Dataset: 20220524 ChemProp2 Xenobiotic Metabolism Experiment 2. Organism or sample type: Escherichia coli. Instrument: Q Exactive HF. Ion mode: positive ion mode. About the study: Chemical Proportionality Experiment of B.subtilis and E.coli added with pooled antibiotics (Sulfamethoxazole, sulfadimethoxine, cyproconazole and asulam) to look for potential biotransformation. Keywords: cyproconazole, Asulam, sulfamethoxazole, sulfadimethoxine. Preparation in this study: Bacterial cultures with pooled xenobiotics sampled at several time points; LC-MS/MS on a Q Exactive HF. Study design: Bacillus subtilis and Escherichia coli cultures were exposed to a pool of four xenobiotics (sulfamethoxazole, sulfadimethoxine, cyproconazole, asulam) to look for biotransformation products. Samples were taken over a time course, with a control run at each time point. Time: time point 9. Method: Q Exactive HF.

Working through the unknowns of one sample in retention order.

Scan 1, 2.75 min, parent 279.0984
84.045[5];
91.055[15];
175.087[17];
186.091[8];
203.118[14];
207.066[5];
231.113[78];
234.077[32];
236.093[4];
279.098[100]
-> Losses from the precursor: CH3NO to 234.077. By mass alone: 91.055 C7H7+, 84.045 C4H6NO+. Often a marker: 91.055 (benzyl or tropylium); isomers are possible.

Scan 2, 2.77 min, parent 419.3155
57.070[54] (C4H9+);
67.931[5];
71.086[100] (C5H11+);
85.101[46] (C6H13+);
142.832[5];
149.023[82] (C8H5O3+);
246.949[6];
303.330[7]
-> C26H43O4+; most likely C26H42O4 as [M+H]+. No structure assigned. Estimated probability 0.97.
Candidates for C26H42O4 [M+H]+, with the chance of each: Diisononyl phthalate, CC(C)CCCCCCOC(=O)c1ccccc1C(=O)OCCCCCCC(C)C: 0.30; Bis(3,5,5-trimethylhexyl) phthalate, CC(CCOC(=O)c1ccccc1C(=O)OCCC(C)CC(C)(C)C)CC(C)(C)C: 0.05; bis(2,4-dimethylheptyl) benzene-1,2-dicarboxylate, CCCC(C)CC(C)COC(=O)c1ccccc1C(=O)OCC(C)CC(C)CCC: 0.03; none of these: 0.62

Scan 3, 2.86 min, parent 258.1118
121.029[100] (C7H5O2+);
121.065[62] (C8H9O+);
147.056[24];
219.232[31];
230.779[6];
234.951[11]
-> Tentative composition C15H16NO3+. This scan alone may not settle the call. Estimated probability 0.71.

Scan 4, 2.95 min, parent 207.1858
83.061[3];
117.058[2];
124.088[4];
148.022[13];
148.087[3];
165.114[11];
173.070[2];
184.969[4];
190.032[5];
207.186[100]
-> Not annotated.

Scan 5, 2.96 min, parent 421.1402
58.003[3];
165.835[3];
177.045[3];
291.077[14] (C12H16N2NaO3S+);
303.351[3];
319.074[3] (C13H16N2NaO4S+);
403.132[4] (C18H24N2NaO5S+ loss of H2O);
421.140[100] (C18H26N2NaO6S+ (precursor))
-> Tentative composition C18H26N2NaO6S+. Estimated probability 0.68.

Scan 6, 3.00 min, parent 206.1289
69.071[24] (C5H9+);
88.022[7];
111.056[100] (C5H7N2O+ loss of C6H9N);
116.053[11];
138.066[28] (C6H8N3O+ loss of C5H8);
139.050[70];
150.066[50] (C7H8N3O+ loss of C4H8);
164.081[8] (C8H10N3O+ loss of C3H6);
188.119[17] (C11H14N3+ loss of H2O);
206.130[14] (C11H16N3O+ (precursor))
-> C11H16N3O+; most likely C11H15N3O as [M+H]+. No structure assigned. Estimated probability 0.83.
Candidates for C11H15N3O [M+H]+, with the chance of each: 5-methyl-N-[(E)-pent-3-enyl]pyrazine-2-carboxamide, CC=CCCNC(=O)c1cnc(C)cn1: 0.24; N-(1-cyclopropylethyl)-5-methylpyrazine-2-carboxamide, Cc1cnc(C(=O)NC(C)C2CC2)cn1: 0.04; none of these: 0.72

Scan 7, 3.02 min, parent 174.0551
57.034[3];
103.055[7] (C8H7+ loss of C2HNO2);
105.034[18] (C7H5O+ loss of C3H3NO);
118.065[6] (C8H8N+ loss of C2O2);
132.081[16];
145.089[4];
146.060[9] (C9H8NO+ loss of CO);
158.097[2];
159.104[5];
174.055[100] (C10H8NO2+ (precursor))
-> Tentative composition C10H8NO2+. Estimated probability 0.73.

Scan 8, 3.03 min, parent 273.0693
117.057[11] (C8H7N+•);
121.065[48] (C8H9O+);
153.138[41];
156.012[18] (C6H6NO2S+);
221.072[12] (C14H9N2O+ loss of H4OS);
222.079[26] (C14H10N2O+•);
227.063[12];
245.074[33] (C13H13N2OS+ loss of CO);
255.058[100] (C14H11N2OS+ loss of H2O);
273.069[63] (C14H13N2O2S+ (precursor))
-> Tentative composition C14H13N2O2S+. Estimated probability 0.65.
